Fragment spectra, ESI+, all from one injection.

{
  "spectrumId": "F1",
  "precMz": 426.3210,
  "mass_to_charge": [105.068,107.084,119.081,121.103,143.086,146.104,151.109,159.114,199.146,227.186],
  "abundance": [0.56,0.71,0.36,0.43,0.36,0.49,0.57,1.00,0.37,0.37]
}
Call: Best ion formula, uncertain: C24H44NO5+. Some main peaks are unassigned, so the spectrum may be mixed. Eluted at 29.4 min.

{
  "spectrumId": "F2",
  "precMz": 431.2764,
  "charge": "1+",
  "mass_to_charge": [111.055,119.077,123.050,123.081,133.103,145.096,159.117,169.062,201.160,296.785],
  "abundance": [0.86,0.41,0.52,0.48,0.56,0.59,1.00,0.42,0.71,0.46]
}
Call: Best ion formula, uncertain: C24H40NaO5+. Some main peaks are unassigned, so the spectrum may be mixed. Eluted at 29.4 min.

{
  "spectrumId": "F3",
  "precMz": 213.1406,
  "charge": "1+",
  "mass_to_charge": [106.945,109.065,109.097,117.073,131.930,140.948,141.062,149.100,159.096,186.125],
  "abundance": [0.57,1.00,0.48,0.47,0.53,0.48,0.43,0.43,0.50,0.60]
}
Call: Formula: undetermined. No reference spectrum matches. Eluted at 29.8 min.

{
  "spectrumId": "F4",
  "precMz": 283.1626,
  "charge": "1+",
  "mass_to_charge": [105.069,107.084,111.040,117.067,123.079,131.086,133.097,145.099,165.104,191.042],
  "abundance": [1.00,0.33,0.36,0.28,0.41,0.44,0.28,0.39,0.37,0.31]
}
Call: Formula: undetermined. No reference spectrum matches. Eluted at 29.9 min.

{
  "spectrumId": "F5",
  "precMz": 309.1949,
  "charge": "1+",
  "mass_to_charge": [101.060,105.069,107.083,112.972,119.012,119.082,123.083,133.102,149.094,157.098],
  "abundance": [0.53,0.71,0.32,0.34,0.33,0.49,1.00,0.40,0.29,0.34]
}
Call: Small ions: 133.102 C10H13+, 119.082 C4H11N2O2+, 101.060 C5H9O2+. Formula: undetermined. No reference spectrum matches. Eluted at 29.9 min.

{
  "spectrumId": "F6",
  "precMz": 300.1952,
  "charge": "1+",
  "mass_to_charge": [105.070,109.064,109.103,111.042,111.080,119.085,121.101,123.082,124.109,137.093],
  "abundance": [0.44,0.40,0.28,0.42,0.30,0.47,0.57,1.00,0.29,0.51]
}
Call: Small ions: 121.101 C9H13+, 119.085 C9H11+, 105.070 C8H9+. Formula: undetermined. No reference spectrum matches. Eluted at 30.0 min.

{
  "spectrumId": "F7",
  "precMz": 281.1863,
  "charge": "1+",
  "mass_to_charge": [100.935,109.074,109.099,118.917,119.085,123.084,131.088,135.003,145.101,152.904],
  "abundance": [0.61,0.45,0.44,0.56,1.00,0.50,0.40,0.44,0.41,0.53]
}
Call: Best ion formula, uncertain: C15H25N2O3+. Some main peaks are unassigned, so the spectrum may be mixed. Eluted at 30.0 min.

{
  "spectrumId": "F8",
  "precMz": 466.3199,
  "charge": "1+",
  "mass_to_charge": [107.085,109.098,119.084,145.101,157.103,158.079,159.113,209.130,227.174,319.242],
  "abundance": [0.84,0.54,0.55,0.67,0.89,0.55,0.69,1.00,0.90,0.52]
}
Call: Small ions: 159.113 C7H15N2O2+, 145.101 C11H13+, 107.085 C8H11+. Formula: undetermined. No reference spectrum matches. Eluted at 30.1 min.

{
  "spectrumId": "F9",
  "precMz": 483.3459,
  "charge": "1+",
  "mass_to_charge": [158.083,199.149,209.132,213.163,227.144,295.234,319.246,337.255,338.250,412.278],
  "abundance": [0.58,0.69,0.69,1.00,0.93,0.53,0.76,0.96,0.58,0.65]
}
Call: Formula: undetermined. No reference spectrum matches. Eluted at 30.2 min.

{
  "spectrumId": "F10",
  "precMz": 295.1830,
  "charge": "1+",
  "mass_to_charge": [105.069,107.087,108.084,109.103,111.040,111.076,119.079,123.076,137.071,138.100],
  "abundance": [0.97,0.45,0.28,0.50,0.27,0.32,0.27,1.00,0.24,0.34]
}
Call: Formula: undetermined. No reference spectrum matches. Eluted at 30.5 min.

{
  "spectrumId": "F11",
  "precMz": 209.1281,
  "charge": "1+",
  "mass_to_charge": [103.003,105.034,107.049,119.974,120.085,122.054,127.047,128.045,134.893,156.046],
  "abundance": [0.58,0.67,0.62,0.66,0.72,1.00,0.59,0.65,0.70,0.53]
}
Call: Formula: undetermined. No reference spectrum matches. Eluted at 30.5 min.

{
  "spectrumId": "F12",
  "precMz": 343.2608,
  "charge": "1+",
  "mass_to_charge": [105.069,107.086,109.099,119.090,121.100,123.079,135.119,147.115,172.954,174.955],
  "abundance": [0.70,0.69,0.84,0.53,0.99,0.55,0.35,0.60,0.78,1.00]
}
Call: Small ions: 107.086 C8H11+. Formula: undetermined. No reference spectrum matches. Eluted at 30.6 min.

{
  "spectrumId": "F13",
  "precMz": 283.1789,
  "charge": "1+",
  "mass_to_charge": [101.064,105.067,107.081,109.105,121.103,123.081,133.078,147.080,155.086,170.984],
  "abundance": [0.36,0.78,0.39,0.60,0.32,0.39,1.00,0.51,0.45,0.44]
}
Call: Small ions: 155.086 C12H11+, 107.081 C3H11N2O2+. Formula: undetermined. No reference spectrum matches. Eluted at 30.6 min.

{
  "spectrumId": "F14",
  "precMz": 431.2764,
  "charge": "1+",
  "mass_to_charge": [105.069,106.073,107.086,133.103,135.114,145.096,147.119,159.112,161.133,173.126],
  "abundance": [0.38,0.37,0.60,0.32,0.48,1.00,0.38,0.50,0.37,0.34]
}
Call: Best ion formula, uncertain: C24H40NaO5+. This ion alone may not settle the call. Some main peaks are unassigned, so the spectrum may be mixed. Eluted at 30.7 min.

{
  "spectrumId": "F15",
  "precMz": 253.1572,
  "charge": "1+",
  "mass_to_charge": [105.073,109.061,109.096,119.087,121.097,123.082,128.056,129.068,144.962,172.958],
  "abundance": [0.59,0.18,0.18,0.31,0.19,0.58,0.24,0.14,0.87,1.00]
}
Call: Small ions: 121.097 C4H13N2O2+, 119.087 C9H11+. Formula: undetermined. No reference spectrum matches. Eluted at 30.7 min.

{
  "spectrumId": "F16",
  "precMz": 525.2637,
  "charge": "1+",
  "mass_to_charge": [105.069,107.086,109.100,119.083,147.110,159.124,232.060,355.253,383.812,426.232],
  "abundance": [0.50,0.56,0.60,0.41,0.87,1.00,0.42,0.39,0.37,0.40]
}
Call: Small ions: 159.124 C6H15N4O+, 107.086 C8H11+. Formula: undetermined. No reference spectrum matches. Eluted at 30.7 min.

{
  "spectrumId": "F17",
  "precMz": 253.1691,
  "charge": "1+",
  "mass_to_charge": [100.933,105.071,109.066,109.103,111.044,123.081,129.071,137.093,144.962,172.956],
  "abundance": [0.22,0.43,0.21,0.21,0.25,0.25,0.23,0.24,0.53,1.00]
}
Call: Small ions: 129.071 C10H9+. Formula: undetermined. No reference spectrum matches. Eluted at 30.7 min.

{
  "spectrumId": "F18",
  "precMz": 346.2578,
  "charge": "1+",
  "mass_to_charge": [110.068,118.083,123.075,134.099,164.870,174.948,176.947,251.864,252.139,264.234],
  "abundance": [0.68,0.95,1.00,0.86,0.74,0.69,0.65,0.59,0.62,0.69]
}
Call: Formula: undetermined. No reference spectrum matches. Eluted at 30.8 min.

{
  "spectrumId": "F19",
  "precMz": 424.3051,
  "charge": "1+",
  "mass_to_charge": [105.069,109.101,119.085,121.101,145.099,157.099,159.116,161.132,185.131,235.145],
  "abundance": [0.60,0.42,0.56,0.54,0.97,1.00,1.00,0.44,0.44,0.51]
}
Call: The ion is C24H42NO5+. Eluted at 30.9 min.

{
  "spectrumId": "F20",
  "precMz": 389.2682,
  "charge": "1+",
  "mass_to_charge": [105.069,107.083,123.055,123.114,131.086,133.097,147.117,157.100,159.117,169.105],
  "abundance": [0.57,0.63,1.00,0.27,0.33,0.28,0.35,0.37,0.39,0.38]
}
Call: Best ion formula, uncertain: C24H37O4+. Some main peaks are unassigned, so the spectrum may be mixed. Eluted at 30.9 min.

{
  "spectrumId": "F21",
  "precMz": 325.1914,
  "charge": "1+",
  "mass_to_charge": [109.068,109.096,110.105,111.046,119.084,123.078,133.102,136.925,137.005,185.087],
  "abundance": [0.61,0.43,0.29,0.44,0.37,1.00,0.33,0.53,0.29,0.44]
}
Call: Best ion formula, uncertain: C20H25N2O2+. Some main peaks are unassigned, so the spectrum may be mixed. Eluted at 30.9 min.

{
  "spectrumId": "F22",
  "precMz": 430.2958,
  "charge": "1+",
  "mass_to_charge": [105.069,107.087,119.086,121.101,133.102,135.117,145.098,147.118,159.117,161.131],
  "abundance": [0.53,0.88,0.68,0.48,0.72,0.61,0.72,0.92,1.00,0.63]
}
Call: Best ion formula, uncertain: C26H40NO4+. This ion alone may not settle the call. Eluted at 31.1 min.

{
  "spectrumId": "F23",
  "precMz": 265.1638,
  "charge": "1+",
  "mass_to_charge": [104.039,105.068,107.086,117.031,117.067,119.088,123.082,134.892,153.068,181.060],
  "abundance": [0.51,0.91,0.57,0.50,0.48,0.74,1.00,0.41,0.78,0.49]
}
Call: Small ions: 107.086 C8H11+. Formula: undetermined. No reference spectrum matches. Eluted at 31.1 min.

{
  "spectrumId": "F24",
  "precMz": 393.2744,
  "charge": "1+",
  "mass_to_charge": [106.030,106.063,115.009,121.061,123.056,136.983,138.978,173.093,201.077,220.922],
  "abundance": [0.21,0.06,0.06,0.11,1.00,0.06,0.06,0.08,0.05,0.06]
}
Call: Small ions: 123.056 C6H7N2O+. Tentative formulas, best first: C22H37N2O4+, score 0.11. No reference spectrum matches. Eluted at 31.1 min.

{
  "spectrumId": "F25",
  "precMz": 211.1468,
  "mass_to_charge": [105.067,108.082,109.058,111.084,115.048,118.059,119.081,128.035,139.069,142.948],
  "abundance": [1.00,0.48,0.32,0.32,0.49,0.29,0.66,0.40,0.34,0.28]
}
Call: Small ions: 108.082 C7H10N+. Formula: undetermined. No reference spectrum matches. Eluted at 31.4 min.

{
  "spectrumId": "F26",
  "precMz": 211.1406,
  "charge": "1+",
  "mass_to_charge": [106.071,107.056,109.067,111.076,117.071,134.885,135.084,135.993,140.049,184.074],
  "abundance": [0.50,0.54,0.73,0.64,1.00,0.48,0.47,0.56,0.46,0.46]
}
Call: Formula: undetermined. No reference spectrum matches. Eluted at 31.4 min.

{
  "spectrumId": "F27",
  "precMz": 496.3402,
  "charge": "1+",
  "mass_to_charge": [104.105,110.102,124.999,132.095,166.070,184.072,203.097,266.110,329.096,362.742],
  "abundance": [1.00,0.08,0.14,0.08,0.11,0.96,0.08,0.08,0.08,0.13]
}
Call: The ion is C24H51NO7P+. Eluted at 31.4 min.

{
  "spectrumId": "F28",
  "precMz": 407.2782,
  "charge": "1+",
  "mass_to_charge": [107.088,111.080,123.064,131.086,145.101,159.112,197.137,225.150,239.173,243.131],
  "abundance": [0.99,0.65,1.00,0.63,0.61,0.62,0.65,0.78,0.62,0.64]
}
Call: Best ion formula, uncertain: C24H39O5+. This scan alone may not settle the call. Some main peaks are unassigned, so the spectrum may be mixed. Eluted at 31.4 min.

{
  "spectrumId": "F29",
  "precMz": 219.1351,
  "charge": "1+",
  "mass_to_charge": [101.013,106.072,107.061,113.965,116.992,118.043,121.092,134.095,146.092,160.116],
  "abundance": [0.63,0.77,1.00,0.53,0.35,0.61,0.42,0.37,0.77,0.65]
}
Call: Formula: undetermined. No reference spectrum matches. Eluted at 31.5 min.

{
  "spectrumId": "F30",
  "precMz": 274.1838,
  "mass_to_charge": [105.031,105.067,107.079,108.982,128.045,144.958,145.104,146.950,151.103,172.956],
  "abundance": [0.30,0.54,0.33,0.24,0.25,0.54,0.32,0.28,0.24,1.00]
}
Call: Formula: undetermined. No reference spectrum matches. Eluted at 31.6 min.

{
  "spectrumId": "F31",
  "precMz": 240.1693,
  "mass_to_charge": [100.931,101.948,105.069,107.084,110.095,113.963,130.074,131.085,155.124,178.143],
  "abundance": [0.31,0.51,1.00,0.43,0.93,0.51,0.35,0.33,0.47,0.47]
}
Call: Small ions: 105.069 C8H9+. Formula: undetermined. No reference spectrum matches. Eluted at 31.7 min.

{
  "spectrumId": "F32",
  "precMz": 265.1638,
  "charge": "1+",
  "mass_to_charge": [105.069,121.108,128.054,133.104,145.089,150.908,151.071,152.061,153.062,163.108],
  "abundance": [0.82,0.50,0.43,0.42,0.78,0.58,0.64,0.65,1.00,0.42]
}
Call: Formula: undetermined. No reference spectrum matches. Eluted at 31.8 min.

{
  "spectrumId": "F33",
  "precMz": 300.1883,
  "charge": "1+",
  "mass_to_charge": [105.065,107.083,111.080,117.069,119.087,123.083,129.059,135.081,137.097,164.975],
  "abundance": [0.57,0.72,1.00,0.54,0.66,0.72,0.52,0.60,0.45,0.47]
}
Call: Formula: undetermined. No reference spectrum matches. Eluted at 31.8 min.

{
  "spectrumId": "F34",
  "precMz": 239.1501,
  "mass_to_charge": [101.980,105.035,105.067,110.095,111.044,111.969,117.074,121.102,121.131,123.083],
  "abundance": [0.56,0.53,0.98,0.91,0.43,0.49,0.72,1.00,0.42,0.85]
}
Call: Best ion formula, uncertain: C11H19N4O2+. The call may need more than this one scan. Some main peaks are unassigned, so the spectrum may be mixed. Eluted at 31.8 min.

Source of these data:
Listed for the study as a whole: rat, mouse
Mass spectrometer: 6530 QTOF/MS
Preparation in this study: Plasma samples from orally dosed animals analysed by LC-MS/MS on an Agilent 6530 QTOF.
This injection: material: plasma; time: 1 h
Project: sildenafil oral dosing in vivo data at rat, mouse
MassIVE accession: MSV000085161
